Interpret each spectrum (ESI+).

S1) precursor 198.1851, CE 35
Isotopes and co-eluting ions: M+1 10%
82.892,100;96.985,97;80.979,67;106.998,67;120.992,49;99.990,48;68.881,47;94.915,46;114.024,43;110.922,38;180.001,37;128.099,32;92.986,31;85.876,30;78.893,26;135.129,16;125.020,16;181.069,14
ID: Ion formula probably C12H24NO+. Much of the strong signal is not assigned to this ion. It comes off at 907 s.

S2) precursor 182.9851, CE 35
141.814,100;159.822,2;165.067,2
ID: Reads as inorganic or metal-containing ion. This scan alone may not settle the call. (p = 0.78). It comes off at 852 s.

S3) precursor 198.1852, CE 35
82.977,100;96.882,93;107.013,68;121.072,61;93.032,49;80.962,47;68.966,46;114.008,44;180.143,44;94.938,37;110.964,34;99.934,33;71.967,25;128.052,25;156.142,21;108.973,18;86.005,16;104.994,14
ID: Ion formula probably C12H24NO+. Much of the strong signal is not assigned to this ion. The spectrum may be mixed. It comes off at 875 s.

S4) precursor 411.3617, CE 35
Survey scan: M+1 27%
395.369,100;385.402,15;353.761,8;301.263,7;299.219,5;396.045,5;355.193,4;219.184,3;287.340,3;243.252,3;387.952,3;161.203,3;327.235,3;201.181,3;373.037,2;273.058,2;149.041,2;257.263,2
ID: Formula candidates: C29H47O+ 0.19. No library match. It comes off at 852 s.

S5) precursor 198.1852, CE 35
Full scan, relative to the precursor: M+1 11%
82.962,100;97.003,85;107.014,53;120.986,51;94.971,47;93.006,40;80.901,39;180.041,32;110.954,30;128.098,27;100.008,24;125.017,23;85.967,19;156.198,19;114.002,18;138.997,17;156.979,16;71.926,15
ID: Ion formula probably C12H24NO+. Much of the strong signal is not assigned to this ion. It comes off at 881 s.

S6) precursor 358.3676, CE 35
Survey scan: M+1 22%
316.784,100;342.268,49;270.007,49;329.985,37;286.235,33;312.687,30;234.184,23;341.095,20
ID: Ion formula probably C22H48NO2+. Much of the strong signal is not assigned to this ion. It comes off at 920 s.

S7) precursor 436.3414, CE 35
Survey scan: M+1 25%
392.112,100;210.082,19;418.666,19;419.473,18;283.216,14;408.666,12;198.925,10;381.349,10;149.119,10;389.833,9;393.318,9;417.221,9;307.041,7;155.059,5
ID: Ion formula probably C26H46NO4+. This scan alone may not settle the call. Much of the strong signal is not assigned to this ion. It comes off at 933 s.

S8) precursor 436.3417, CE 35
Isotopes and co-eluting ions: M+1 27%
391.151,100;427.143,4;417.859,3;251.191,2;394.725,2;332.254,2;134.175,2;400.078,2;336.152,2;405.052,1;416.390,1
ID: Ion formula probably C26H46NO4+. Much of the strong signal is not assigned to this ion. It comes off at 906 s.

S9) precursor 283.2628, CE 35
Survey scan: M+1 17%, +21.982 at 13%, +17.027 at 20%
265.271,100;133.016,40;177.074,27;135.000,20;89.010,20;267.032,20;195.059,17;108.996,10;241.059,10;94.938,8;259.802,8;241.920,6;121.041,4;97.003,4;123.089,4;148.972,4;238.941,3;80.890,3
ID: Ion formula probably C18H35O2+. Much of the strong signal is not assigned to this ion. It comes off at 887 s.

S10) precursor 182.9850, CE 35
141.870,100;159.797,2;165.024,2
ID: Reads as inorganic or metal-containing ion. This scan alone may not settle the call. (p = 0.78). It comes off at 855 s.

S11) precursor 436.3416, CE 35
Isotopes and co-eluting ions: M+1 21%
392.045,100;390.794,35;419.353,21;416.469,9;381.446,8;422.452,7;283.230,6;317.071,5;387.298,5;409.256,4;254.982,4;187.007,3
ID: Ion formula probably C26H46NO4+. This scan alone may not settle the call. Much of the strong signal is not assigned to this ion. It comes off at 900 s.

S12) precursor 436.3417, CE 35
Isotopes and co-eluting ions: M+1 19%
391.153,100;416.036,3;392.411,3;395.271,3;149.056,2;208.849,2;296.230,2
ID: Ion formula probably C26H46NO4+. Much of the strong signal is not assigned to this ion. It comes off at 929 s.

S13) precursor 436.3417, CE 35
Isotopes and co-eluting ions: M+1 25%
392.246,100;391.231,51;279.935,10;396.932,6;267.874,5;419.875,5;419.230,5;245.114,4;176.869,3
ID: Ion formula probably C26H46NO4+. Much of the strong signal is not assigned to this ion. It comes off at 904 s.

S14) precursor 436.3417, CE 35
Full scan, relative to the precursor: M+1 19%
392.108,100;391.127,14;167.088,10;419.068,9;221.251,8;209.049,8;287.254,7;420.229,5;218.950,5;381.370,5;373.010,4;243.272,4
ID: Ion formula probably C26H46NO4+. This scan alone may not settle the call. Much of the strong signal is not assigned to this ion. It comes off at 930 s.

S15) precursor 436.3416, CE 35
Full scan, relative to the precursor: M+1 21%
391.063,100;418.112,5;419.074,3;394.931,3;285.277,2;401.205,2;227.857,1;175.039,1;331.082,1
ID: Ion formula probably C26H46NO4+. Much of the strong signal is not assigned to this ion. It comes off at 899 s.

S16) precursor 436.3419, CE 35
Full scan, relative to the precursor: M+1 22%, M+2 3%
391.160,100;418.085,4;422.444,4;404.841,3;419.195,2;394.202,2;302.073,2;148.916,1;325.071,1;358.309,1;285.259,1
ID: Ion formula probably C26H46NO4+. Much of the strong signal is not assigned to this ion. It comes off at 870 s.

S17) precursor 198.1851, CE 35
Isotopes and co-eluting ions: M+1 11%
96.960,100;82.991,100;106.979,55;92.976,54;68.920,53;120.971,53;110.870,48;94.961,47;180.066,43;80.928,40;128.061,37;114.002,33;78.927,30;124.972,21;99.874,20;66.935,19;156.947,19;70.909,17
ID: Ion formula probably C12H24NO+. Much of the strong signal is not assigned to this ion. It comes off at 903 s.

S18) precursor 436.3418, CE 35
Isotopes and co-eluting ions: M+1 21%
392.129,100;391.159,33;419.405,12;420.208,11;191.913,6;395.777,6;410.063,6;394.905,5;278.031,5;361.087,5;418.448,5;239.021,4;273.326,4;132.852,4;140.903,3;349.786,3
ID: Ion formula probably C26H46NO4+. This scan alone may not settle the call. Much of the strong signal is not assigned to this ion. It comes off at 874 s.

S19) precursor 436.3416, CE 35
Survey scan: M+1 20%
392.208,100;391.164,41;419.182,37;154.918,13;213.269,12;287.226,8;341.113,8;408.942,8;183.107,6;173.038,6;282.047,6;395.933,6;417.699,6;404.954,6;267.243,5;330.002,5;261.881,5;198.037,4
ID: Ion formula probably C26H46NO4+. This scan alone may not settle the call. Much of the strong signal is not assigned to this ion. It comes off at 878 s.

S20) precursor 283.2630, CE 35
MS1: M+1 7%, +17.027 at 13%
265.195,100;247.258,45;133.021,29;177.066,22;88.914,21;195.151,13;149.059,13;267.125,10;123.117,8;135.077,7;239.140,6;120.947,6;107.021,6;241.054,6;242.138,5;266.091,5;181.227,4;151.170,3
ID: Ion formula probably C18H35O2+. Much of the strong signal is not assigned to this ion. It comes off at 885 s.

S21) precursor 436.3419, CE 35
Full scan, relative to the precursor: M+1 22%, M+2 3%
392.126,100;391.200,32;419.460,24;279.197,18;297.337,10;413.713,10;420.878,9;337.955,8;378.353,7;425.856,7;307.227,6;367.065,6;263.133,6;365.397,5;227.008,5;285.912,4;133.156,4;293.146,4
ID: Ion formula probably C26H46NO4+. Much of the strong signal is not assigned to this ion. It comes off at 871 s.

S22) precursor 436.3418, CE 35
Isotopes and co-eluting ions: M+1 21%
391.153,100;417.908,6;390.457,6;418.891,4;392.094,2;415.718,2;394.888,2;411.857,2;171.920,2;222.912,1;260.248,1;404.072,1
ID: Ion formula probably C26H46NO4+. This scan alone may not settle the call. Much of the strong signal is not assigned to this ion. It comes off at 874 s.

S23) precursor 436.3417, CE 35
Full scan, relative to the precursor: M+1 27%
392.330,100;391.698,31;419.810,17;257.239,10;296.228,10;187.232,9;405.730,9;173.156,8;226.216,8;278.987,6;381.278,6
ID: Ion formula probably C26H46NO4+. (p = 0.82). It comes off at 907 s.
Peak formulas, by exact mass: m/z 226.216 C14H28NO+; m/z 392.330 C25H44O3+•
Possible structures for C26H42O4 [M+NH4]+ (probability): Maxacalcitol, C=C1C(=CC=C2CCCC3(C)C2CCC3C(C)OCCC(C)(C)O)CC(O)CC1O 30%; Diisononyl phthalate, CC(C)CCCCCCOC(=O)c1ccccc1C(=O)OCCCCCCC(C)C 5%; other 65%

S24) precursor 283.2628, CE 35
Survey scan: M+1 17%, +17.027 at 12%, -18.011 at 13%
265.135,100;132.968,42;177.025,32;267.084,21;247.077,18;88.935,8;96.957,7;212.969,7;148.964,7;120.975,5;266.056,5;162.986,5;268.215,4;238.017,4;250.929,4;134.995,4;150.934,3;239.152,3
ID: Ion formula probably C18H35O2+. Much of the strong signal is not assigned to this ion. It comes off at 930 s.

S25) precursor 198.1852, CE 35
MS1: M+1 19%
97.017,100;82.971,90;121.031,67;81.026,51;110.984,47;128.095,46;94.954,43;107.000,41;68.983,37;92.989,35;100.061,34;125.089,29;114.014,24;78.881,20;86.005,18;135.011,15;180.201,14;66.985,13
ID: Ion formula probably C12H24NO+. Much of the strong signal is not assigned to this ion. It comes off at 852 s.

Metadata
Acquired on: LTQ-FT (Thermo Fisher Scientific)
Sample: blank or medium control
Dataset: LC-MS analysis of parsley
Accession: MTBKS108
